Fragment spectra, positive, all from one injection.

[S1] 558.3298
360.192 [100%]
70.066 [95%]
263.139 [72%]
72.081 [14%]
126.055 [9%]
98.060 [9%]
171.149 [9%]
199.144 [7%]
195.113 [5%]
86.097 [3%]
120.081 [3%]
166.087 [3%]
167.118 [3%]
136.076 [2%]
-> Likely CC(C)C(N)C(=O)NC(C(=O)N1CCCC1C(=O)N1CCCC1C(=O)NC(Cc1ccccc1)C(=O)O)C(C)C or a close isomer (C29H43N5O6, [M+H]+). Confidence 0.77. RT = 6.0 min.
Fragment ions: m/z 70.066 C4H8N+ | m/z 72.081 C4H10N+ | m/z 98.060 C5H8NO+ | m/z 126.055 C6H8NO2+ | m/z 171.149 C9H19N2O+ | m/z 195.113 C10H15N2O2+ | m/z 199.144 C10H19N2O2+ | m/z 263.139 C14H19N2O3+ | m/z 360.192 C19H26N3O4+
Chance of each structure for C29H43N5O6 [M+H]+: 0.77 CC(C)C(N)C(=O)NC(C(=O)N1CCCC1C(=O)N1CCCC1C(=O)NC(Cc1ccccc1)C(=O)O)C(C)C | 0.23 other

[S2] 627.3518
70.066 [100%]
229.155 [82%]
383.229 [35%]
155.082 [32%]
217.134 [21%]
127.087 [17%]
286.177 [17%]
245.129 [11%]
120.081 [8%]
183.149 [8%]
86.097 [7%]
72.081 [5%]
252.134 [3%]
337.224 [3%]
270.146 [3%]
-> Likely Isoleucine, L-prolyl-phenylalanyl-prolylglycyl-prolyl-, CCC(C)C(NC(=O)C1CCCN1C(=O)CNC(=O)C1CCCN1C(=O)C(Cc1ccccc1)NC(=O)C1CCCN1)C(=O)O or a close isomer (C32H46N6O7, [M+H]+). Confidence 0.74. RT = 6.0 min.
Fragment ions: m/z 70.066 C4H8N+ | m/z 72.081 C4H10N+ | m/z 86.097 C5H12N+ | m/z 120.081 C8H10N+ | m/z 127.087 C6H11N2O+ | m/z 155.082 C7H11N2O2+ | m/z 183.149 C10H19N2O+ | m/z 217.134 C13H17N2O+ | m/z 229.155 C11H21N2O3+ | m/z 245.129 C14H17N2O2+ | m/z 286.177 C13H24N3O4+ | m/z 383.229 C18H31N4O5+
Chance of each structure for C32H46N6O7 [M+H]+: 0.74 Isoleucine, L-prolyl-phenylalanyl-prolylglycyl-prolyl-, CCC(C)C(NC(=O)C1CCCN1C(=O)CNC(=O)C1CCCN1C(=O)C(Cc1ccccc1)NC(=O)C1CCCN1)C(=O)O | 0.26 other

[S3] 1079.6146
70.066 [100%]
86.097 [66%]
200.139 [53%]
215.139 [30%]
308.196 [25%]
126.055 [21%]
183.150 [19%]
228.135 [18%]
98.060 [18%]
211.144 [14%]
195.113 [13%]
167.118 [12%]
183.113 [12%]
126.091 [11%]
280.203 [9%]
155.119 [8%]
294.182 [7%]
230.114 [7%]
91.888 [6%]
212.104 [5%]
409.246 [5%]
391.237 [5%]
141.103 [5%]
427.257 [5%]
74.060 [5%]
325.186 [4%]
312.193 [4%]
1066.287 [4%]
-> Tentatively CCC(C)C(NC(=O)C(N)CC(N)=O)C(=O)N1CCCC1C(=O)N1CCCC1C(=O)NC(CC(C)C)C(=O)NC(C(=O)NC(CCC(N)=O)C(=O)NC(C(=O)N1CCCC1C(=O)NC(C(=O)O)C(C)C)C(C)O)C(C)O or a related isomer (C49H82N12O15, [M+H]+). Confidence 0.52. RT = 6.0 min.
Fragment ions: m/z 70.066 C4H8N+ | m/z 74.060 C3H8NO+ | m/z 86.097 C5H12N+ | m/z 98.060 C5H8NO+ | m/z 126.055 C6H8NO2+ | m/z 126.091 C7H12NO+ | m/z 141.103 C7H13N2O+ | m/z 155.119 C8H15N2O+ | m/z 167.118 C9H15N2O+ | m/z 183.113 C9H15N2O2+ | m/z 183.150 C10H19N2O+ | m/z 195.113 C10H15N2O2+ | m/z 200.139 C9H18N3O2+ | m/z 211.144 C11H19N2O2+ | m/z 212.104 C9H14N3O3+ | m/z 215.139 C10H19N2O3+ | m/z 228.135 C10H18N3O3+ | m/z 230.114 C9H16N3O4+ | m/z 294.182 C15H24N3O3+ | m/z 308.196 C16H26N3O3+
Chance of each structure for C49H82N12O15 [M+H]+: 0.25 CCC(C)C(NC(=O)C(N)CC(N)=O)C(=O)N1CCCC1C(=O)N1CCCC1C(=O)NC(CC(C)C)C(=O)NC(C(=O)NC(CCC(N)=O)C(=O)NC(C(=O)N1CCCC1C(=O)NC(C(=O)O)C(C)C)C(C)O)C(C)O | 0.75 other

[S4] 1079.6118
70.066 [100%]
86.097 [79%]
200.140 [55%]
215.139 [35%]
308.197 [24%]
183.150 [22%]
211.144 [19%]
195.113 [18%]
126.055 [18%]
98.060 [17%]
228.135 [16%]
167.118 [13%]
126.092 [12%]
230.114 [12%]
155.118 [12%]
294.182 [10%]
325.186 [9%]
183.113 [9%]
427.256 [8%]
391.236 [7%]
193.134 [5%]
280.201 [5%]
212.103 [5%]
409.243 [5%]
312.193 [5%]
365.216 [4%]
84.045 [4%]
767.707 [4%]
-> Tentatively CCC(C)C(NC(=O)C(N)CC(N)=O)C(=O)N1CCCC1C(=O)N1CCCC1C(=O)NC(CC(C)C)C(=O)NC(C(=O)NC(CCC(N)=O)C(=O)NC(C(=O)N1CCCC1C(=O)NC(C(=O)O)C(C)C)C(C)O)C(C)O or a related isomer (C49H82N12O15, [M+H]+). Confidence 0.52. RT = 6.0 min.
Fragment ions: m/z 70.066 C4H8N+ | m/z 84.045 C4H6NO+ | m/z 86.097 C5H12N+ | m/z 98.060 C5H8NO+ | m/z 126.055 C6H8NO2+ | m/z 126.092 C7H12NO+ | m/z 155.118 C8H15N2O+ | m/z 167.118 C9H15N2O+ | m/z 183.113 C9H15N2O2+ | m/z 183.150 C10H19N2O+ | m/z 193.134 C11H17N2O+ | m/z 195.113 C10H15N2O2+ | m/z 200.140 C9H18N3O2+ | m/z 211.144 C11H19N2O2+ | m/z 212.103 C9H14N3O3+ | m/z 215.139 C10H19N2O3+ | m/z 228.135 C10H18N3O3+ | m/z 230.114 C9H16N3O4+ | m/z 280.201 C15H26N3O2+ | m/z 294.182 C15H24N3O3+ | m/z 308.197 C16H26N3O3+
Chance of each structure for C49H82N12O15 [M+H]+: 0.25 CCC(C)C(NC(=O)C(N)CC(N)=O)C(=O)N1CCCC1C(=O)N1CCCC1C(=O)NC(CC(C)C)C(=O)NC(C(=O)NC(CCC(N)=O)C(=O)NC(C(=O)N1CCCC1C(=O)NC(C(=O)O)C(C)C)C(C)O)C(C)O | 0.75 other

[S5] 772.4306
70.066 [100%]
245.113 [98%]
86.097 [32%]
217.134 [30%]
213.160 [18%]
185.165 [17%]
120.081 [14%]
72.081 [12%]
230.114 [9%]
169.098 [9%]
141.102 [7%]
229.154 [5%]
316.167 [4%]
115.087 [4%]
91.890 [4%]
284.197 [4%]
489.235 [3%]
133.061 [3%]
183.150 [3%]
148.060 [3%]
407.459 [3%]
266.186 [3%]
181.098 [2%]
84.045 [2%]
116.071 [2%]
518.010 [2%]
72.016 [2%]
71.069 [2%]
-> By mass alone: 169.098 C8H13N2O2+, 141.102 C7H13N2O+, 120.081 C8H10N+, 86.097 C5H12N+, 72.081 C4H10N+, 70.066 C4H8N+. Often a marker: 86.097 (leucine or isoleucine immonium), 70.066 (proline immonium); isomers are possible. RT = 6.1 min

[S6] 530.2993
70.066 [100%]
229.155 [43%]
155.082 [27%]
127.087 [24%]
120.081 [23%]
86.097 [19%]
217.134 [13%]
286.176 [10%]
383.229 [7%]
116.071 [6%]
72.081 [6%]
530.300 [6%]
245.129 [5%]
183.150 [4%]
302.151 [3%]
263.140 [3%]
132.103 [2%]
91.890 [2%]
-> Tentatively CCC(C)C(NC(=O)C1CCCN1C(=O)CNC(=O)C1CCCN1C(=O)C(N)Cc1ccccc1)C(=O)O or a related isomer (C27H39N5O6, [M+H]+). Likely class: Polypeptides. Confidence 0.53. RT = 6.1 min.
Fragment ions: m/z 70.066 C4H8N+ | m/z 72.081 C4H10N+ | m/z 86.097 C5H12N+ | m/z 116.071 C5H10NO2+ | m/z 120.081 C8H10N+ | m/z 127.087 C6H11N2O+ | m/z 155.082 C7H11N2O2+ | m/z 183.150 C10H19N2O+ | m/z 217.134 C13H17N2O+ | m/z 229.155 C11H21N2O3+ | m/z 245.129 C14H17N2O2+ | m/z 286.176 C13H24N3O4+ | m/z 383.229 C18H31N4O5+ | m/z 530.300 C27H40N5O6+ (precursor)
Chance of each structure for C27H39N5O6 [M+H]+: 0.40 CCC(C)C(NC(=O)C1CCCN1C(=O)CNC(=O)C1CCCN1C(=O)C(N)Cc1ccccc1)C(=O)O | 0.04 CC(C)CC(NC(=O)C1CCCN1C(=O)CNC(=O)C1CCCN1C(=O)C(N)Cc1ccccc1)C(=O)O (in silico) | 0.56 other

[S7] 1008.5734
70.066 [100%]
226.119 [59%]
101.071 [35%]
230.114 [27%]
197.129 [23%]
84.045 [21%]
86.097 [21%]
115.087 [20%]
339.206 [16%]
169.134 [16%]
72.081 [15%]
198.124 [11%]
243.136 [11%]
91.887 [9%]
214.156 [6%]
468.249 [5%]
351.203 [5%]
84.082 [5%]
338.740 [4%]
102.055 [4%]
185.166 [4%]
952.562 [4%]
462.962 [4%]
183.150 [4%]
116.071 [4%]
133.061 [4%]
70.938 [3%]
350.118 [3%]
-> C46H78N11O14+; most likely C46H77N11O14 as [M+H]+. No structure assigned. Confidence 0.88. RT = 6.1 min.
Fragment ions: m/z 70.066 C4H8N+ | m/z 72.081 C4H10N+ | m/z 84.045 C4H6NO+ | m/z 84.082 C5H10N+ | m/z 86.097 C5H12N+ | m/z 101.071 C4H9N2O+ | m/z 102.055 C4H8NO2+ | m/z 115.087 C5H11N2O+ | m/z 169.134 C9H17N2O+ | m/z 185.166 C10H21N2O+ | m/z 197.129 C10H17N2O2+ | m/z 198.124 C9H16N3O2+ | m/z 226.119 C10H16N3O3+ | m/z 243.136 C12H15N6+
Chance of each structure for C46H77N11O14 [M+H]+: 0.27 CCC(C)C(NC(=O)C(CCC(=O)O)NC(=O)C(CC(C)C)NC(=O)C(CCC(N)=O)NC(=O)C1CCCN1C(=O)C(N)C(C)C)C(=O)NC(C(=O)N1CCCC1C(=O)NC(CC(N)=O)C(=O)O)C(C)C | 0.73 other

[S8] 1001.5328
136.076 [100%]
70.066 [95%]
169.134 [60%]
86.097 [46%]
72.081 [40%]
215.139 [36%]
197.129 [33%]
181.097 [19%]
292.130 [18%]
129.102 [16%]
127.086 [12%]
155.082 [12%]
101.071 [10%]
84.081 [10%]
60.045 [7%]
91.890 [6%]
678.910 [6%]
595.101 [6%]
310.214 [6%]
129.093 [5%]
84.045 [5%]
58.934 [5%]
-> Likely CC(C)CC(NC(=O)C(NC(=O)C1CCCN1C(=O)C(CCC(=O)O)NC(=O)C(CCC(N)=O)NC(=O)C(N)Cc1ccc(O)cc1)C(C)C)C(=O)NCC(=O)N1CCCC1C(=O)NC(C(=O)O)C(C)C or a close isomer (C47H72N10O14, [M+H]+). Likely class: Carboxylic acids and derivatives. Confidence 0.71. RT = 6.1 min.
Fragment ions: m/z 60.045 C2H6NO+ | m/z 70.066 C4H8N+ | m/z 72.081 C4H10N+ | m/z 84.045 C4H6NO+ | m/z 84.081 C5H10N+ | m/z 86.097 C5H12N+ | m/z 101.071 C4H9N2O+ | m/z 127.086 C6H11N2O+ | m/z 129.102 C6H13N2O+ | m/z 136.076 C8H10NO+ | m/z 155.082 C7H11N2O2+ | m/z 169.134 C9H17N2O+ | m/z 181.097 C9H13N2O2+ | m/z 197.129 C10H17N2O2+ | m/z 215.139 C10H19N2O3+ | m/z 595.101 C20H19N8O14+
Chance of each structure for C47H72N10O14 [M+H]+: 0.71 CC(C)CC(NC(=O)C(NC(=O)C1CCCN1C(=O)C(CCC(=O)O)NC(=O)C(CCC(N)=O)NC(=O)C(N)Cc1ccc(O)cc1)C(C)C)C(=O)NCC(=O)N1CCCC1C(=O)NC(C(=O)O)C(C)C | 0.29 other

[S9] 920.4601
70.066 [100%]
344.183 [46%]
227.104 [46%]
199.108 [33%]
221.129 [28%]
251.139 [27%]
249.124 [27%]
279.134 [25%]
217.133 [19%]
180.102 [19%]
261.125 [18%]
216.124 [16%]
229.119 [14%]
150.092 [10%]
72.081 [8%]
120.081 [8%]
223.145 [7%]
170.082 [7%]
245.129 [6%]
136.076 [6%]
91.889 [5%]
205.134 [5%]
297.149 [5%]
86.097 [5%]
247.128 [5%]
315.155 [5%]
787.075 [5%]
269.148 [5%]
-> By mass alone: 150.092 C9H12NO+, 136.076 C8H10NO+, 120.081 C8H10N+, 86.097 C5H12N+, 72.081 C4H10N+, 70.066 C4H8N+. Often a marker: 70.066 (proline immonium); isomers are possible. RT = 6.1 min

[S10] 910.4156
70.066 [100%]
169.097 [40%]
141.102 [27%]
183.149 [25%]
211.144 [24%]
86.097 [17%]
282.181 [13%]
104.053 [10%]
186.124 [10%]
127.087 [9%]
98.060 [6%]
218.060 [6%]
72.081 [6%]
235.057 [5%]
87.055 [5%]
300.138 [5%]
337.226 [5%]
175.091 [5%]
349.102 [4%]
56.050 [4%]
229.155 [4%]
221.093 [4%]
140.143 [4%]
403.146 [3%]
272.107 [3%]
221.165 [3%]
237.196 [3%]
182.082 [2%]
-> By mass alone: 169.097 C8H13N2O2+, 141.102 C7H13N2O+, 127.087 C6H11N2O+, 98.060 C5H8NO+, 87.055 C3H7N2O+, 86.097 C5H12N+, 72.081 C4H10N+, 70.066 C4H8N+. Often a marker: 86.097 (leucine or isoleucine immonium), 70.066 (proline immonium); isomers are possible. RT = 6.2 min

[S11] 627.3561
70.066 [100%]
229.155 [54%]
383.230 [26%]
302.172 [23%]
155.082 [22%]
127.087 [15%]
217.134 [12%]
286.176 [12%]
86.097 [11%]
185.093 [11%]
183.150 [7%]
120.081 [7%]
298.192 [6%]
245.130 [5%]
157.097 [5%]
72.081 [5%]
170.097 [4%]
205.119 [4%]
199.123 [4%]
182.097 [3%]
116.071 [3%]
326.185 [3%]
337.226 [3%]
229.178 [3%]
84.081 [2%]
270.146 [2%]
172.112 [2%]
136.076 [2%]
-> By mass alone: 157.097 C7H13N2O2+, 155.082 C7H11N2O2+, 127.087 C6H11N2O+, 120.081 C8H10N+, 86.097 C5H12N+, 70.066 C4H8N+. Often a marker: 70.066 (proline immonium); isomers are possible. RT = 6.2 min

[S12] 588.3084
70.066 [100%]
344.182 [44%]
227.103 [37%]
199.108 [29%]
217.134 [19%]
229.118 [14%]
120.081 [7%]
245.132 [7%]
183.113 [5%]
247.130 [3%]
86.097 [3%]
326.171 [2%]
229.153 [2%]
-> Tentative formulas, best first: C34H42N3O6+ 0.09. By mass alone: 120.081 C8H10N+, 70.066 C4H8N+. Often a marker: 70.066 (proline immonium); isomers are possible. RT = 6.2 min

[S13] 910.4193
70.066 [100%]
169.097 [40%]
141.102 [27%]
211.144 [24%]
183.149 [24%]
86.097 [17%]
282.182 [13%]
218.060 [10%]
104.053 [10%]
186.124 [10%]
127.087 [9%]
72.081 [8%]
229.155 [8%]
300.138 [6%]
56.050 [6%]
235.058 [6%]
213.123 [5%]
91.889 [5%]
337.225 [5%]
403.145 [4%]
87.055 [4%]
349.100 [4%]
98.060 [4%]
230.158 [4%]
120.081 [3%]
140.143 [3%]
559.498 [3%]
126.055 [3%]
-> By mass alone: 169.097 C8H13N2O2+, 141.102 C7H13N2O+, 127.087 C6H11N2O+, 86.097 C5H12N+, 72.081 C4H10N+, 70.066 C4H8N+, 56.050 C3H6N+. Often a marker: 86.097 (leucine or isoleucine immonium), 70.066 (proline immonium); isomers are possible. RT = 6.2 min

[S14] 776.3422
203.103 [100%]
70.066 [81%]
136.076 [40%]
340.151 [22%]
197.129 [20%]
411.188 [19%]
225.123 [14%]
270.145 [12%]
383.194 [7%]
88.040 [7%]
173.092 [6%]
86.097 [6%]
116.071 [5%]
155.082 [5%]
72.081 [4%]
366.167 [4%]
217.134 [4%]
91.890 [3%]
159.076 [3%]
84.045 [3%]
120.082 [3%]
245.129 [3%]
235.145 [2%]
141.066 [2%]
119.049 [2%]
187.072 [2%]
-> By mass alone: 173.092 C7H13N2O3+, 136.076 C8H10NO+, 88.040 C3H6NO2+, 86.097 C5H12N+, 70.066 C4H8N+. Often a marker: 136.076 (tyrosine immonium), 70.066 (proline immonium); isomers are possible. RT = 6.3 min

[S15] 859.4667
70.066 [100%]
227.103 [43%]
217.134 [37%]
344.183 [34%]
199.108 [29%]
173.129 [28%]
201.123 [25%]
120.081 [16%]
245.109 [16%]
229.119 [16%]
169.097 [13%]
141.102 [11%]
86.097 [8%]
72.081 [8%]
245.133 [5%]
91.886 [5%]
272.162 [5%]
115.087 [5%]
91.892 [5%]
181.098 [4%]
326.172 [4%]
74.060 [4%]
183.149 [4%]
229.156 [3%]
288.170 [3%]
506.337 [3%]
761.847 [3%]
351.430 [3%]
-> By mass alone: 173.129 C8H17N2O2+, 169.097 C8H13N2O2+, 141.102 C7H13N2O+, 120.081 C8H10N+, 86.097 C5H12N+, 72.081 C4H10N+, 70.066 C4H8N+. Often a marker: 120.081 (phenylalanine immonium), 70.066 (proline immonium); isomers are possible. RT = 6.3 min

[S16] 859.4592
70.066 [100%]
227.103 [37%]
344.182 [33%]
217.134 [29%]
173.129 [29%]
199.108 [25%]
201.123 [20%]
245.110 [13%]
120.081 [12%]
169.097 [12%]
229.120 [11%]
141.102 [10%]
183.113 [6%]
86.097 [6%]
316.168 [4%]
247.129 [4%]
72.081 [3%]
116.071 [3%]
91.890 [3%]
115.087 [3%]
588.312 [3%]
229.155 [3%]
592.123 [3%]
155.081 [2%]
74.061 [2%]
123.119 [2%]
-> Best ion formula, uncertain: C41H63N8O12+. Confidence 0.84. RT = 6.3 min.
Fragment ions: m/z 70.066 C4H8N+ | m/z 86.097 C5H12N+ | m/z 120.081 C8H10N+ | m/z 141.102 C7H13N2O+ | m/z 169.097 C8H13N2O2+ | m/z 173.129 C8H17N2O2+ | m/z 183.113 C9H15N2O2+ | m/z 199.108 C9H15N2O3+ | m/z 201.123 C9H17N2O3+ | m/z 217.134 C13H17N2O+ | m/z 227.103 C10H15N2O4+ | m/z 229.120 C11H13N6+ | m/z 245.110 C5H17N4O7+

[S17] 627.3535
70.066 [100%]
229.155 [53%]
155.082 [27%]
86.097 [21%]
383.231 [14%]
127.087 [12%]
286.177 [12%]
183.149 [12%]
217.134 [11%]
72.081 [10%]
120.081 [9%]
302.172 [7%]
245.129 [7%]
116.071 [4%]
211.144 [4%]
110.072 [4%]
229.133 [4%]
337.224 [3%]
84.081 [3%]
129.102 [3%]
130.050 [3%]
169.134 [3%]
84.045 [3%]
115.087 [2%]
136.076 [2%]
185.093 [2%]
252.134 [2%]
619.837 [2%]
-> Likely Isoleucine, L-prolyl-phenylalanyl-prolylglycyl-prolyl-, CCC(C)C(NC(=O)C1CCCN1C(=O)CNC(=O)C1CCCN1C(=O)C(Cc1ccccc1)NC(=O)C1CCCN1)C(=O)O or a close isomer (C32H46N6O7, [M+H]+). Likely class: Polypeptides. Confidence 0.73. RT = 6.3 min.
Fragment ions: m/z 70.066 C4H8N+ | m/z 72.081 C4H10N+ | m/z 86.097 C5H12N+ | m/z 116.071 C5H10NO2+ | m/z 120.081 C8H10N+ | m/z 127.087 C6H11N2O+ | m/z 155.082 C7H11N2O2+ | m/z 183.149 C10H19N2O+ | m/z 217.134 C13H17N2O+ | m/z 229.155 C11H21N2O3+ | m/z 245.129 C14H17N2O2+ | m/z 286.177 C13H24N3O4+ | m/z 302.172 C13H24N3O5+
Chance of each structure for C32H46N6O7 [M+H]+: 0.73 Isoleucine, L-prolyl-phenylalanyl-prolylglycyl-prolyl-, CCC(C)C(NC(=O)C1CCCN1C(=O)CNC(=O)C1CCCN1C(=O)C(Cc1ccccc1)NC(=O)C1CCCN1)C(=O)O | 0.27 other

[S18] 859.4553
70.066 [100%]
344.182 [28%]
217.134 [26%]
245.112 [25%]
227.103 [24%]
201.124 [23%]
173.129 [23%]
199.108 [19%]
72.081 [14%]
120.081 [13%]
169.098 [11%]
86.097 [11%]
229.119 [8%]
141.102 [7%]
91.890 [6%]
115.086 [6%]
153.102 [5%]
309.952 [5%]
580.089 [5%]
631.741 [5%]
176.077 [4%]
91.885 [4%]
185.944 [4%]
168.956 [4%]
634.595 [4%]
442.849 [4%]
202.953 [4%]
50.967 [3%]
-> C41H63N8O12+; most likely C41H62N8O12 as [M+H]+. No structure assigned. Confidence 0.82. RT = 6.3 min.
Fragment ions: m/z 70.066 C4H8N+ | m/z 72.081 C4H10N+ | m/z 86.097 C5H12N+ | m/z 115.086 C5H11N2O+ | m/z 120.081 C8H10N+ | m/z 141.102 C7H13N2O+ | m/z 153.102 C8H13N2O+ | m/z 169.098 C8H13N2O2+ | m/z 173.129 C8H17N2O2+ | m/z 199.108 C9H15N2O3+ | m/z 201.124 C9H17N2O3+ | m/z 217.134 C13H17N2O+ | m/z 227.103 C10H15N2O4+ | m/z 229.119 C10H17N2O4+ | m/z 245.112 C8H15N5O4+• | m/z 344.182 C15H26N3O6+

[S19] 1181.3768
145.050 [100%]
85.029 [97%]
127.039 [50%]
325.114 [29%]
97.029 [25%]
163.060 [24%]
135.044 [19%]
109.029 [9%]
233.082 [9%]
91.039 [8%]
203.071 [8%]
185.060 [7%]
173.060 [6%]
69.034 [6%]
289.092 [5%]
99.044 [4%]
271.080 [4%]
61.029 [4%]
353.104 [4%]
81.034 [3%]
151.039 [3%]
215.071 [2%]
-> By mass alone: 163.060 C6H11O5+, 145.050 C6H9O4+, 127.039 C6H7O3+, 109.029 C6H5O2+, 97.029 C5H5O2+, 91.039 C3H7O3+, 85.029 C4H5O2+, 69.034 C4H5O+. Often a marker: 163.060 (hexose oxonium); isomers are possible. RT = 6.3 min

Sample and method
Source given for the study: 818|Bacteroides thetaiotaomicron
Mass spectrometer: Q Exactive
Extract: C18 SPE, methanol-water (1:1)
Medium: PSB
Treatment: Buns extract
Time: 72 h
Method: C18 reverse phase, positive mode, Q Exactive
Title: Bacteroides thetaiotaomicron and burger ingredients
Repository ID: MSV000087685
